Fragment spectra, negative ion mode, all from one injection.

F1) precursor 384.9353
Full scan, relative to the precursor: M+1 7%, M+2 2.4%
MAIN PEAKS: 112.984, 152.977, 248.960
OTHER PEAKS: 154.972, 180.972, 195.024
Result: Likely inorganic or metal-containing ion. Estimated probability 0.80. Retention 34.7 min. Energy setting: 21.5.

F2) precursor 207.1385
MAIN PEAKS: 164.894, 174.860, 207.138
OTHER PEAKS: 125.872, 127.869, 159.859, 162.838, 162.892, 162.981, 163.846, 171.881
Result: Likely inorganic or metal-containing ion. Estimated probability 0.80. The spectrum may be mixed. Retention 34.7 min. Energy setting: 21.5.

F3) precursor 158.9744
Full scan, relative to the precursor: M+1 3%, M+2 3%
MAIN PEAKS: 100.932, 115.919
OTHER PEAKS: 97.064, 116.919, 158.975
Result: Likely inorganic or metal-containing ion. Estimated probability 0.80. Retention 34.8 min. Energy setting: 21.5.

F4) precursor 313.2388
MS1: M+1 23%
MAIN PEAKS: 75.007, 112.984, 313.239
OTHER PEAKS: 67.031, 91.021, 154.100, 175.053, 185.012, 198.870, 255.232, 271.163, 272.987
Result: Likely formula C18H34O4 ([M-H]-, ion C18H33O4-). Some main peaks are unassigned, so the spectrum may be mixed. Retention 34.8 min. Energy setting: 21.5.

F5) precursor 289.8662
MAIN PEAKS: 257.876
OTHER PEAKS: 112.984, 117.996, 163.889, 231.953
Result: Likely inorganic or metal-containing ion. Estimated probability 0.65. Retention 34.7 min. Energy setting: 21.5.

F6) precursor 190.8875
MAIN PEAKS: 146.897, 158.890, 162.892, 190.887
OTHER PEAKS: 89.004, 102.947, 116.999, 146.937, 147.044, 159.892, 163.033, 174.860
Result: Likely inorganic or metal-containing ion. Estimated probability 0.80. The spectrum may be mixed. Retention 34.7 min. Energy setting: 21.5.

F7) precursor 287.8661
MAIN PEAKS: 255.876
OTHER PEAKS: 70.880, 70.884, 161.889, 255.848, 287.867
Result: Likely inorganic or metal-containing ion. A better scan would help confirm this. Estimated probability 0.78. Retention 34.8 min. Energy setting: 21.5.

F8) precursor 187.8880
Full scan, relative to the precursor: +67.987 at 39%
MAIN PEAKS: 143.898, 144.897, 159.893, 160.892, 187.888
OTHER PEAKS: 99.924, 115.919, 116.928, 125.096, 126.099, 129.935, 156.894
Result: Likely inorganic or metal-containing ion. Estimated probability 0.80. Retention 34.8 min. Energy setting: 21.5.

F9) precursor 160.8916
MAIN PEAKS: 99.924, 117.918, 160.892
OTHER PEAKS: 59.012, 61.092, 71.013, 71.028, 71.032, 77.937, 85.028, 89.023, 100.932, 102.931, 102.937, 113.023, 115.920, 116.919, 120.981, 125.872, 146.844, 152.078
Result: Likely inorganic or metal-containing ion. Estimated probability 0.80. The spectrum may be mixed. Retention 34.7 min. Energy setting: 21.5.

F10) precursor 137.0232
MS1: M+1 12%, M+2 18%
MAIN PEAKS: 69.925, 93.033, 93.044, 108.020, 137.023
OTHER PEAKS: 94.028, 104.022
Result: Likely inorganic or metal-containing ion. A better scan would help confirm this. Estimated probability 0.78. Retention 34.8 min. Energy setting: 21.5.

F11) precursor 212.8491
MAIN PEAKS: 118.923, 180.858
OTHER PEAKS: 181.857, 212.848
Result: Likely inorganic or metal-containing ion. Estimated probability 0.80. The spectrum may be mixed. Retention 34.7 min. Energy setting: 21.5.

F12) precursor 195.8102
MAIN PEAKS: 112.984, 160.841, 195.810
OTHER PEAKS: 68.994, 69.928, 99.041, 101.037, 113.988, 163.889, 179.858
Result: Likely inorganic or metal-containing ion. Estimated probability 0.80. Retention 34.8 min. Energy setting: 21.5.

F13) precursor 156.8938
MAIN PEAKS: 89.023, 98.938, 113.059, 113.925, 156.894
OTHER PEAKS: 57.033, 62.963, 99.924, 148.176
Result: Likely inorganic or metal-containing ion. Estimated probability 0.80. The spectrum may be mixed. Retention 34.8 min. Energy setting: 21.5.

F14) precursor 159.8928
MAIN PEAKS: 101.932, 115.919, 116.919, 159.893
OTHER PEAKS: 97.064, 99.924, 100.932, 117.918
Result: Likely inorganic or metal-containing ion. Estimated probability 0.80. The spectrum may be mixed. Retention 34.7 min. Energy setting: 21.5.

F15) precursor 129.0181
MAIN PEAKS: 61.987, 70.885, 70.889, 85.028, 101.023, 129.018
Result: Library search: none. Formula: undetermined. Mass differences fit CO to 101.023, CO2 to 85.028. The spectrum may be mixed. Retention 34.7 min. Energy setting: 21.5.

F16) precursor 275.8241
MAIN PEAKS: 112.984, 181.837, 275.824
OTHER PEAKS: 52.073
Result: Likely inorganic or metal-containing ion. A better scan would help confirm this. Estimated probability 0.78. Retention 34.7 min. Energy setting: 21.5.

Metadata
Source: Solanum lycopersicum
Acquired on: Thermo Q Exactive Plus Orbitrap
Preparation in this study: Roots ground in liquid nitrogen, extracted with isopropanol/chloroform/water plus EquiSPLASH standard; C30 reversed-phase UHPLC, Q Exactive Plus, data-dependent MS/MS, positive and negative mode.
Strain: Moneymaker
Treatment: hypoxia (48 h waterlogging)
Method: C30 reversed phase, negative mode
Material: roots
Extract: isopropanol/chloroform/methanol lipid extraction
Data set: Hypoxia-driven dynamics of tomato root lipidome
Repository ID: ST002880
